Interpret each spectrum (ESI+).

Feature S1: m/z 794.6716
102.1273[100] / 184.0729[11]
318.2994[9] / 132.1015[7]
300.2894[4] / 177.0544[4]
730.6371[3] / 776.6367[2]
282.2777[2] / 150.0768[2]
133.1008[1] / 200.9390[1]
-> By mass alone: 132.1015 C6H14NO2+, 102.1273 C6H16N+. RT 14.1 min.

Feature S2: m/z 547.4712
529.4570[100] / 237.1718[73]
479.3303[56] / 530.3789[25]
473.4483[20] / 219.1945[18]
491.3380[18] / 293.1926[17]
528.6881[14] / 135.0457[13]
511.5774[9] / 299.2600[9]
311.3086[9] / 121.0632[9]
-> Composition C35H63O4+; not identified further. This scan alone may not settle the call. RT 14.0 min.

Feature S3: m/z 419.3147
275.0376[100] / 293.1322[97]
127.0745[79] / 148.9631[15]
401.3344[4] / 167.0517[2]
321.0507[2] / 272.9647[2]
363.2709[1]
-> Tentative composition C26H43O4+. This scan alone may not settle the call. Much of the strong signal is not assigned to this ion. RT 14.0 min.

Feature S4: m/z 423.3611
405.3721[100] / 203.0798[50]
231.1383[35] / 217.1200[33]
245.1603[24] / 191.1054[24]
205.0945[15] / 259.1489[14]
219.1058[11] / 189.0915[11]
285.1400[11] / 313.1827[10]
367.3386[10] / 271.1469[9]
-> Composition C30H47O+; not identified further. May be an in-source fragment. Much of the strong signal is not assigned to this ion. RT 13.8 min.

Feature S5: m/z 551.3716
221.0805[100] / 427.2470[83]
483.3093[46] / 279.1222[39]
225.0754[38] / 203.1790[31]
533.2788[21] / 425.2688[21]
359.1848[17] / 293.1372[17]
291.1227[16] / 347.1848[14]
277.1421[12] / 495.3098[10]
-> Tentative composition C35H51O5+. RT 13.9 min.
Peak formulas, by exact mass: 203.1790: C15H23+; 221.0805: C12H13O4+; 225.0754: C11H13O5+; 277.1421: C16H21O4+; 279.1222: C15H19O5+; 291.1227: C16H19O5+; 293.1372: C16H21O5+; 347.1848: C20H27O5+; 359.1848: C21H27O5+; 425.2688: C27H37O4+; 427.2470: C26H35O5+; 483.3093: C30H43O5+ loss of C5H8; 495.3098: C31H43O5+ loss of C4H8
Candidates for C35H50O5 [M+H]+, with the chance of each: CC(C)=CCCC1(C)C(CC=C(C)C)CC2(CC=C(C)C)C(=O)C1(C(=O)C(C)C)C(=O)C1=C2OC(C)(C)C2OC12 (in silico) 6%; CC(C)=CCCC(C)=CCC12CC3C(C4OC4(C)C)C(CC=C(C)C)(C1=O)C(=O)C(C(=O)C(C)C)(C2=O)C3(C)C 4%; something else 90%

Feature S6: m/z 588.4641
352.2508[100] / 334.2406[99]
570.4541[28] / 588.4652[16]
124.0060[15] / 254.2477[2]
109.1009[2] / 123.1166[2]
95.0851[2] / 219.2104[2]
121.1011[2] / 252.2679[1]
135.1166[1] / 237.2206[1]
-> [M+H]+ of C33H65NO5S; a weak lead is CCCCCCC=CCCCCCCCC(=O)NC(CS(=O)(=O)O)C(O)CCCCCCCCCCCCCC or something close to it. Class: Fatty Acyls. RT 13.9 min.
Peak formulas, by exact mass: 124.0060: C2H6NO3S+; 334.2406: C17H36NO3S+; 352.2508: C17H38NO4S+; 570.4541: C33H64NO4S+ loss of H2O; 588.4652: C33H66NO5S+ (precursor)
Candidates for C33H65NO5S [M+H]+, with the chance of each: CCCCCCC=CCCCCCCCC(=O)NC(CS(=O)(=O)O)C(O)CCCCCCCCCCCCCC 59%; something else 41%

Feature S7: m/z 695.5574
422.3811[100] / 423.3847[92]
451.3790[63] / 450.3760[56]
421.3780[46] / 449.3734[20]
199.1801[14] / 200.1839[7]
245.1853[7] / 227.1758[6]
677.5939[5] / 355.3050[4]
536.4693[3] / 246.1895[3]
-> Likely inorganic or metal-containing ion. This scan alone may not settle the call. RT 14.0 min.

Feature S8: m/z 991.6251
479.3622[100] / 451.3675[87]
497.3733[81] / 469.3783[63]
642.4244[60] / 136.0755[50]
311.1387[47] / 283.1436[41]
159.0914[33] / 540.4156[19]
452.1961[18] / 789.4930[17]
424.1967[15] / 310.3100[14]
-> By mass alone: 159.0914 C10H11N2+, 136.0755 C8H10NO+. RT 13.7 min.

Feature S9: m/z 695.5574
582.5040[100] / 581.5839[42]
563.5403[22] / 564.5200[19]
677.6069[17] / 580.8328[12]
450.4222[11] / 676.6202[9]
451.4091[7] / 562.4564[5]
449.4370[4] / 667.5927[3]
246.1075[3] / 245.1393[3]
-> Likely inorganic or metal-containing ion. This scan alone may not settle the call. RT 14.0 min.

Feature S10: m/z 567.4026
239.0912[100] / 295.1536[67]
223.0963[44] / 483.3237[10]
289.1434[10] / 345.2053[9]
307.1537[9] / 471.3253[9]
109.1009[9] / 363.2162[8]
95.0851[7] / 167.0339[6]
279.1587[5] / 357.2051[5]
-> [M+H]+ of C36H54O5; a weak lead is Furoadhyperforin B, CCC(C)C(=O)C12C(=O)C3=C(OC(C(C)(C)O)C3)C(CC=C(C)C)(CC(CC=C(C)C)C1(C)CCC=C(C)C)C2=O or something close to it. Class: Prenol lipids. RT 13.8 min.
Peak formulas, by exact mass: 95.0851: C7H11+; 109.1009: C8H13+; 167.0339: C8H7O4+; 223.0963: C12H15O4+; 239.0912: C12H15O5+; 279.1587: C16H23O4+; 289.1434: C17H21O4+; 295.1536: C16H23O5+; 307.1537: C17H23O5+; 345.2053: C21H29O4+; 357.2051: C22H29O4+; 363.2162: C21H31O5+; 471.3253: C33H43O2+ loss of C3H12O3; 483.3237: C34H43O2+ loss of C2H12O3

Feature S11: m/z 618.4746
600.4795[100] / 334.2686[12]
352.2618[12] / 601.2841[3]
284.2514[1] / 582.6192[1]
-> Composition C34H68NO6S+; not identified further. This scan alone may not settle the call. Much of the strong signal is not assigned to this ion. RT 13.9 min.

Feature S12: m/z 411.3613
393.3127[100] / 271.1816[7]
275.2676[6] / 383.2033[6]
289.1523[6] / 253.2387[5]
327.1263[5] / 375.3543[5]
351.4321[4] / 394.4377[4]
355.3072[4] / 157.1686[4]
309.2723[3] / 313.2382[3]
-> Tentative composition C29H47O+. This scan alone may not settle the call. Much of the strong signal is not assigned to this ion. RT 13.9 min.

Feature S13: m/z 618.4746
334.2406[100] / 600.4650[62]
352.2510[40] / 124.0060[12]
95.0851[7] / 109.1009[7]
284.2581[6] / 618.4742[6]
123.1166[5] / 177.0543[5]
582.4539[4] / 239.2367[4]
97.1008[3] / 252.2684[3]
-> [M+H]+ of C34H67NO6S; a weak lead is CCCCCCCCCCCC=CCCCCCCC(O)C(=O)NC(CS(=O)(=O)O)C(O)CCCCCCCCCC or something close to it. Class: Fatty Acyls. RT 13.9 min.
Peak formulas, by exact mass: 95.0851: C7H11+; 109.1009: C8H13+; 123.1166: C9H15+; 124.0060: C2H6NO3S+; 177.0543: C10H9O3+; 239.2367: C16H31O+; 284.2581: C17H34NO2+; 334.2406: C17H36NO3S+; 352.2510: C17H38NO4S+; 582.4539: C34H64NO4S+ loss of 2 H2O; 600.4650: C34H66NO5S+ loss of H2O; 618.4742: C34H68NO6S+ (precursor)

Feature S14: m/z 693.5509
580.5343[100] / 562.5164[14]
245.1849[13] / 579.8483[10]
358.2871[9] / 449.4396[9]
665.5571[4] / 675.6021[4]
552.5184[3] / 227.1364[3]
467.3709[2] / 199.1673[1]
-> Likely inorganic or metal-containing ion. RT 14.0 min.

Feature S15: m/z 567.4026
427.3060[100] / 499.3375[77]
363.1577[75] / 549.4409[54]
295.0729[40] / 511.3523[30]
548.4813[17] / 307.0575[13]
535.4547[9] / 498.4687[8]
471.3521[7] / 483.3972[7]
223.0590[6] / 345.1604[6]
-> Composition C36H55O5+; not identified further. This scan alone may not settle the call. Much of the strong signal is not assigned to this ion. RT 13.8 min.

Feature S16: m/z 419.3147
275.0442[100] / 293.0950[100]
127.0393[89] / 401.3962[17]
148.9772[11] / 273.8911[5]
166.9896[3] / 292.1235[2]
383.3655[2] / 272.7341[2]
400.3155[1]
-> Likely formula C26H42O4 ([M+H]+, ion C26H43O4+). Much of the strong signal is not assigned to this ion. RT 13.8 min.

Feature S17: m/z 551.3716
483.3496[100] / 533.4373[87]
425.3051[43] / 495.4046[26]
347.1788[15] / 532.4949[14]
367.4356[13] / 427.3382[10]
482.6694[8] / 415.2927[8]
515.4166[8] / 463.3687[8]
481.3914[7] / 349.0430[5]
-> Tentative composition C35H51O5+. This scan alone may not settle the call. RT 13.8 min.

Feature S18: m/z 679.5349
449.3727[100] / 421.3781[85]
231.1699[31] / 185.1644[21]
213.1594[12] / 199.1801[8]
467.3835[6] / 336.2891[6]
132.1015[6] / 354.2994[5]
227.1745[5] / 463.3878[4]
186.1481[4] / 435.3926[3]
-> By mass alone: 132.1015 C6H14NO2+. Candidate ion formulas, none certain: C38H71N4O6+ 0.10. RT 13.7 min.

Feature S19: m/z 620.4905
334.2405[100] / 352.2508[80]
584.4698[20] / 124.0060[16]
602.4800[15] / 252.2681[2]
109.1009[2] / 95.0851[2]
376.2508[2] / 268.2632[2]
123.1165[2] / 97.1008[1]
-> [M+H]+ of C34H69NO6S; a weak lead is Sulfobacin A, CC(C)CCCCCCCCCCCC(O)CC(=O)NC(CS(=O)(=O)O)C(O)CCCCCCCCCCCC(C)C or something close to it. Class: Fatty Acyls. RT 13.7 min.
Peak formulas, by exact mass: 124.0060: C2H6NO3S+; 334.2405: C17H36NO3S+; 352.2508: C17H38NO4S+; 584.4698: C34H66NO4S+ loss of 2 H2O; 602.4800: C34H68NO5S+ loss of H2O
Candidates for C34H69NO6S [M+H]+, with the chance of each: Sulfobacin A, CC(C)CCCCCCCCCCCC(O)CC(=O)NC(CS(=O)(=O)O)C(O)CCCCCCCCCCCC(C)C 53%; CCCCCCCCCCCCCCCC(O)C(=O)NC(CS(=O)(=O)O)C(O)CCCCCCCCCCCCCC 9%; something else 38%

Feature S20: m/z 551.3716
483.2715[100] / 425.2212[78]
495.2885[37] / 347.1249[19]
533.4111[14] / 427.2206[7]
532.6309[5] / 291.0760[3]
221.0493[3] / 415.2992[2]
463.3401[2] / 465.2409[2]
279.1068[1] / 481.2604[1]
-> Tentative composition C35H51O5+. This scan alone may not settle the call. Much of the strong signal is not assigned to this ion. RT 13.9 min.

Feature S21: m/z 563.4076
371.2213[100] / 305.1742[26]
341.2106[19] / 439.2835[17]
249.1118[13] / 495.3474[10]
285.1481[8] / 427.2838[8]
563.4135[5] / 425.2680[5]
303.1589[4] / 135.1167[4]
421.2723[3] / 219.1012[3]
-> Candidate ion formulas, none certain: C37H55O4+ 0.85. Under C37H55O4+: assigned ions: 495.3474 C32H47O4+, 439.2835 C28H39O4+, 427.2838 C27H39O4+, 425.2680 C27H37O4+, 371.2213 C23H31O4+, 341.2106 C22H29O3+, 305.1742 C18H25O4+, 303.1589 C18H23O4+, 285.1481 C18H21O3+, 249.1118 C14H17O4+. RT 13.8 min.

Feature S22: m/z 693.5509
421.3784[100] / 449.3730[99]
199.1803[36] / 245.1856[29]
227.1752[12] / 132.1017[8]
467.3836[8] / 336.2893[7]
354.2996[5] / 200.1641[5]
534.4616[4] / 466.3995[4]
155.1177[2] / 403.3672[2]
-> By mass alone: 132.1017 C6H14NO2+. Candidate ion formulas, none certain: C37H78N2O7P+ 0.20. RT 14.0 min.

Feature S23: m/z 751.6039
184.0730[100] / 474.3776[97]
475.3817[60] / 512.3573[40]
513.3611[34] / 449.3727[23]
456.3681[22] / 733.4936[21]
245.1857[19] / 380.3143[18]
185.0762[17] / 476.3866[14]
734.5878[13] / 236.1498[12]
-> Unassigned. RT 14.0 min.

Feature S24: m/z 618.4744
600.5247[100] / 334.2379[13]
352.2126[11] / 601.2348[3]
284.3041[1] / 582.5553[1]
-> Composition C34H68NO6S+; not identified further. This scan alone may not settle the call. Much of the strong signal is not assigned to this ion. RT 14.1 min.

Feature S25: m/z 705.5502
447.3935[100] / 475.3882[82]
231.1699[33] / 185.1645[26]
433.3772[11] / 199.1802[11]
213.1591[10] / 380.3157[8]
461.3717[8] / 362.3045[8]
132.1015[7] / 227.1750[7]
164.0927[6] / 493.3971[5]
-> By mass alone: 164.0927 C7H10N5+, 132.1015 C6H14NO2+. Candidate ion formulas, none certain: C40H73N4O6+ 0.17. RT 13.9 min.

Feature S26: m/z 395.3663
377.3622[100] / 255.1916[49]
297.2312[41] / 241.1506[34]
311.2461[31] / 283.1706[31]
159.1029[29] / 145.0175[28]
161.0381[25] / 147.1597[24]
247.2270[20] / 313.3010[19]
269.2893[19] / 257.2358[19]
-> Tentative composition C29H47+. This scan alone may not settle the call. Much of the strong signal is not assigned to this ion. RT 14.0 min.

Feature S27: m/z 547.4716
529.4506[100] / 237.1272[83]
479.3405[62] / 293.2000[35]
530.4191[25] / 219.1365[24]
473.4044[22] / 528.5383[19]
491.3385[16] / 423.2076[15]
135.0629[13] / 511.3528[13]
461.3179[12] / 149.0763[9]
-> Composition C35H63O4+; not identified further. This scan alone may not settle the call. Much of the strong signal is not assigned to this ion. RT 13.8 min.

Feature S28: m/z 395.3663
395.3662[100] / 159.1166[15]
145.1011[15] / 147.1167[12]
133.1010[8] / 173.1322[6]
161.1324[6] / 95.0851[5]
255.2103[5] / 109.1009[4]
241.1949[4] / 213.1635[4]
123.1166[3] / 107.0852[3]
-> Tentative composition C29H47+. RT 13.9 min.
Peak formulas, by exact mass: 95.0851: C7H11+; 107.0852: C8H11+; 109.1009: C8H13+; 123.1166: C9H15+; 133.1010: C10H13+; 145.1011: C11H13+; 147.1167: C11H15+; 159.1166: C12H15+; 161.1324: C12H17+; 173.1322: C13H17+; 213.1635: C16H21+; 241.1949: C18H25+; 255.2103: C19H27+; 395.3662: C29H47+ (precursor)
Candidates, with the chance of each: Ikshusterol, CCC(CCC(C)C1CCC2C3C(O)C=C4CC(O)CCC4(C)C3CCC12C)C(C)C as [M+H-2H2O]+ 19%; Stigmast-4-ene-3,6-diol, CCC(CCC(C)C1CCC2C3CC(O)C4=CC(O)CCC4(C)C3CCC12C)C(C)C as [M+H-2H2O]+ 4%; CCC(CCC(C)C1CCC2C3C=CC4=CC=CCC4(C)C3CCC12C)C(C)C as [M+H]+ 4%; something else 73%

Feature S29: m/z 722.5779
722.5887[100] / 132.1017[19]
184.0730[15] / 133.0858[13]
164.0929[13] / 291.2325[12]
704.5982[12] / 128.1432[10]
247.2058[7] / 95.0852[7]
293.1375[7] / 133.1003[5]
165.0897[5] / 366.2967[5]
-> By mass alone: 164.0929 C7H10N5+, 133.1003 C10H13+, 133.0858 C6H13O3+, 132.1017 C6H14NO2+, 128.1432 C8H18N+, 95.0852 C7H11+. RT 13.8 min.

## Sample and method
Source given for the study: soil microbial community
Mass spectrometer: LTQ Orbitrap Velos Pro
Run details: material: arid grassland soil; method: LC-MS/MS positive mode, reversed-phase lipidomics; treatment: rewetting with water to 19% gravimetric water; time: 180 min after wet-up
Study: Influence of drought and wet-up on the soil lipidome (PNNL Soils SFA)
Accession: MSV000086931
